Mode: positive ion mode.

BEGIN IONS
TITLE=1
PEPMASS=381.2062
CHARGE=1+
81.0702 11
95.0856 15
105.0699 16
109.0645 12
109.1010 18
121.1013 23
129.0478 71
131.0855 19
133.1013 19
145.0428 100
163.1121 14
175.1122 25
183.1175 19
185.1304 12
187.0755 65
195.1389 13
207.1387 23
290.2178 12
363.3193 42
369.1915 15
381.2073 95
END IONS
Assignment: Ion formula C24H29O4+; adduct and structure open. A better scan would help confirm this. Elutes at 10.4 min.
Peak formulas, by exact mass: 381.2073 precursor; 207.1387 C13H19O2+; 195.1389 C12H19O2+; 187.0755 C12H11O2+; 183.1175 C14H15+; 175.1122 C12H15O+; 163.1121 C11H15O+; 133.1013 C10H13+; 131.0855 C10H11+; 121.1013 C9H13+; 109.1010 C8H13+; 109.0645 C7H9O+; 105.0699 C8H9+; 95.0856 C7H11+; 81.0702 C6H9+

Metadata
Source given for the study: environmental samples
Acquired on: Q Exactive
Extract: solid phase extraction (PPL), methanol
Material: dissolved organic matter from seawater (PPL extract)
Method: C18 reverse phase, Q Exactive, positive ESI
Project: Lab ETNP 2017 and 2018
Repository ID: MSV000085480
